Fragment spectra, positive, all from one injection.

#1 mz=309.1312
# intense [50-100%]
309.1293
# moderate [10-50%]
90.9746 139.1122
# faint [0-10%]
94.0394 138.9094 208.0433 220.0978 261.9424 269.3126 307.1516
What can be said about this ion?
Low-mass fragments fit 139.1122 C9H15O+, 94.0394 C4H4N3+. It comes off at 14.4 min.

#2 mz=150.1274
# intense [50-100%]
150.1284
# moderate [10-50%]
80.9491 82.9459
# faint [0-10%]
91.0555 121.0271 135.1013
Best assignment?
Ion formula C10H16N+; adduct and structure open. A better scan would help confirm this. It comes off at 14.4 min.

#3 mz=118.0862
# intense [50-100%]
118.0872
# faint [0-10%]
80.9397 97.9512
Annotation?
Tentative composition C5H12NO2+. A better scan would help confirm this. It comes off at 14.5 min.

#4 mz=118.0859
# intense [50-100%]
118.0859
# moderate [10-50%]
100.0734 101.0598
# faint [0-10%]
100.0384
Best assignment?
Ion formula C5H12NO2+; adduct and structure open. It comes off at 14.5 min.

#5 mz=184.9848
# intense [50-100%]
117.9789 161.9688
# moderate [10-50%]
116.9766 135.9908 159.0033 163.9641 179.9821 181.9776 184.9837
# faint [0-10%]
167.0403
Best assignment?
Likely inorganic or metal-containing ion. It comes off at 14.5 min.

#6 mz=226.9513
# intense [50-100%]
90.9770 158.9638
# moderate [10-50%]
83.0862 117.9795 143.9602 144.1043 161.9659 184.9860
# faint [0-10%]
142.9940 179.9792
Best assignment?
Likely inorganic or metal-containing ion. It comes off at 14.6 min.

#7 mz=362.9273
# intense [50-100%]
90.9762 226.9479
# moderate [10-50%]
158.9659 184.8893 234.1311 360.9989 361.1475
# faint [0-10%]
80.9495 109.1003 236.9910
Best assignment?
Likely inorganic or metal-containing ion. A better scan would help confirm this. It comes off at 14.6 min.

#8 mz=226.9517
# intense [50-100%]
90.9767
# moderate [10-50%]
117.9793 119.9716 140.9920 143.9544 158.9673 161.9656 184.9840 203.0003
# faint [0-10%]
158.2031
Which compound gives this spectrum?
Likely inorganic or metal-containing ion. It comes off at 14.6 min.

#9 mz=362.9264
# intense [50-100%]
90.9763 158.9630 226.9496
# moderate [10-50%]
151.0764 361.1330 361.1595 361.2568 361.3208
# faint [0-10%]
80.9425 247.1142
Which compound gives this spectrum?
Likely inorganic or metal-containing ion. It comes off at 14.6 min.

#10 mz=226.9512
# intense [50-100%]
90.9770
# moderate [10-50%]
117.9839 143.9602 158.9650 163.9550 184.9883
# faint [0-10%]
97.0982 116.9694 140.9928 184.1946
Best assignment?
Likely inorganic or metal-containing ion. A better scan would help confirm this. It comes off at 14.6 min.

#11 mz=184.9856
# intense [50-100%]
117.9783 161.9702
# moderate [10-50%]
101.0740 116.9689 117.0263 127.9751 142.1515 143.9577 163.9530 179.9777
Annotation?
Likely inorganic or metal-containing ion. It comes off at 14.6 min.

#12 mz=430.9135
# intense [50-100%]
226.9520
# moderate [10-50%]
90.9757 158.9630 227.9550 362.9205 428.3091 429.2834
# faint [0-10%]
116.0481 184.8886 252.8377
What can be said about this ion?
Likely inorganic or metal-containing ion. It comes off at 14.6 min.

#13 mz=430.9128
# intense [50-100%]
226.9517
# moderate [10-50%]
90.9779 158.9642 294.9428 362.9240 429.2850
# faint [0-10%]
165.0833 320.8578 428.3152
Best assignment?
Likely inorganic or metal-containing ion. It comes off at 14.6 min.

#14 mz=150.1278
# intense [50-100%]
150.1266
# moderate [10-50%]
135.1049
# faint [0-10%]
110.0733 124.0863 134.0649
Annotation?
Ion formula C10H16N+; adduct and structure open. A better scan would help confirm this. It comes off at 14.6 min.
Peak formulas, by exact mass: 135.1049 = C9H13N+•; 150.1266 = C10H16N+ (precursor)

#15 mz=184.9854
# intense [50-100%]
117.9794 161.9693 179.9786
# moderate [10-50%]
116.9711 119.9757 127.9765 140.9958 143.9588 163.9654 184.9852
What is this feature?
Likely inorganic or metal-containing ion. It comes off at 14.7 min.

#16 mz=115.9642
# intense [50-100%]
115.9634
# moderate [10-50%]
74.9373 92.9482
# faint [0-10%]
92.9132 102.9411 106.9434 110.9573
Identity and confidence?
Likely inorganic or metal-containing ion. It comes off at 14.7 min.

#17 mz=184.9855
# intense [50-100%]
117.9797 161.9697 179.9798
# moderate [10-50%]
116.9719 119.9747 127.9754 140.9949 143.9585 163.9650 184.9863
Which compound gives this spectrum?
Likely inorganic or metal-containing ion. It comes off at 14.7 min.

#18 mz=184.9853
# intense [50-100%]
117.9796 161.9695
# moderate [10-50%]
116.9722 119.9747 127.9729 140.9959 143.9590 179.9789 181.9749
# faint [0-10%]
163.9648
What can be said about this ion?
Likely inorganic or metal-containing ion. It comes off at 14.7 min.

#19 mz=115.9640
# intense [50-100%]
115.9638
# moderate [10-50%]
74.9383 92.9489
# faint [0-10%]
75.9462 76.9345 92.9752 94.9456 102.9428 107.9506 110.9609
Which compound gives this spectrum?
Likely inorganic or metal-containing ion. It comes off at 14.7 min.

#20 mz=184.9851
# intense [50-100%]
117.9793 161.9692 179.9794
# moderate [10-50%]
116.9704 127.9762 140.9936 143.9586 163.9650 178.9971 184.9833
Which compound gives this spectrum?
Likely inorganic or metal-containing ion. It comes off at 14.7 min.

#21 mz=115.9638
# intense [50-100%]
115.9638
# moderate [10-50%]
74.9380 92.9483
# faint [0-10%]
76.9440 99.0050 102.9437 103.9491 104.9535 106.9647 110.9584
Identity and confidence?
Likely inorganic or metal-containing ion. It comes off at 14.7 min.

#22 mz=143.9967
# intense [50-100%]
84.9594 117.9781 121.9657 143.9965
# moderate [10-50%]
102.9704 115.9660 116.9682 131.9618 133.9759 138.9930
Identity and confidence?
Likely inorganic or metal-containing ion. It comes off at 14.7 min.

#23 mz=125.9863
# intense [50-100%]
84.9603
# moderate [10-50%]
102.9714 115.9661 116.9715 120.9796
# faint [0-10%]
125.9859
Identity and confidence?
Likely inorganic or metal-containing ion. It comes off at 14.7 min.

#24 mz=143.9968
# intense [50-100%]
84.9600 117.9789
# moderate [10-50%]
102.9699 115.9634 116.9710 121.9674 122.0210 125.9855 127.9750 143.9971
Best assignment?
Likely inorganic or metal-containing ion. It comes off at 14.7 min.

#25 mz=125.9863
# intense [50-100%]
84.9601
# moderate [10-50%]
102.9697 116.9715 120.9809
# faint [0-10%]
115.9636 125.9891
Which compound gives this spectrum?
Likely inorganic or metal-containing ion. It comes off at 14.7 min.

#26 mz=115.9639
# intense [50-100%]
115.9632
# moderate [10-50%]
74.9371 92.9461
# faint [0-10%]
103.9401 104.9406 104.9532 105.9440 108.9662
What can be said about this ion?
Likely inorganic or metal-containing ion. A better scan would help confirm this. It comes off at 14.7 min.

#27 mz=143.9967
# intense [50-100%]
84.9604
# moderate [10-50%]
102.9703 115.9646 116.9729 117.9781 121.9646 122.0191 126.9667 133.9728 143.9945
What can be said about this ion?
Likely inorganic or metal-containing ion. It comes off at 14.8 min.

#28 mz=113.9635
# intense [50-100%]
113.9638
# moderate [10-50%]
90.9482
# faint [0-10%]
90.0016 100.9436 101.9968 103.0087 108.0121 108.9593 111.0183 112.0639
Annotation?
Likely inorganic or metal-containing ion. It comes off at 14.8 min.

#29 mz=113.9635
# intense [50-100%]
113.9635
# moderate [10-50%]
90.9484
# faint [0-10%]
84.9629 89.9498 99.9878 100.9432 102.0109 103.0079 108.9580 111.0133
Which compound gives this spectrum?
Likely inorganic or metal-containing ion. It comes off at 14.8 min.

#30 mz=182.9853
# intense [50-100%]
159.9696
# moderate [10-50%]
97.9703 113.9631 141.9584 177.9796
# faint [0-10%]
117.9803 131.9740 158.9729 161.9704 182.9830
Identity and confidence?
Likely inorganic or metal-containing ion. It comes off at 14.8 min.

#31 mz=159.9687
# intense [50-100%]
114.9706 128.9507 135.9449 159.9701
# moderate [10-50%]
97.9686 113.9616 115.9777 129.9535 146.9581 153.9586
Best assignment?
Likely inorganic or metal-containing ion. It comes off at 14.8 min.

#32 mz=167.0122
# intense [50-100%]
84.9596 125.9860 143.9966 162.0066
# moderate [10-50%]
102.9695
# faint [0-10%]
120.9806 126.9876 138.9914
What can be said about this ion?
Likely inorganic or metal-containing ion. It comes off at 14.8 min.

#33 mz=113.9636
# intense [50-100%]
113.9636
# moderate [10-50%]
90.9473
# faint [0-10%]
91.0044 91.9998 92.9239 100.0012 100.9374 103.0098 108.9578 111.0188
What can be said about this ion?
Likely inorganic or metal-containing ion. It comes off at 14.8 min.

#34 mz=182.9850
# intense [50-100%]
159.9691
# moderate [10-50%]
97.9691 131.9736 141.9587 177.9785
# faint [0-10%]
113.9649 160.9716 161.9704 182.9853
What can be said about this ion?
Likely inorganic or metal-containing ion. It comes off at 14.8 min.

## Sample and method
Instrument: maXis
Sample metadata: run type: pooled QC
Study: CalTech murine model autism study
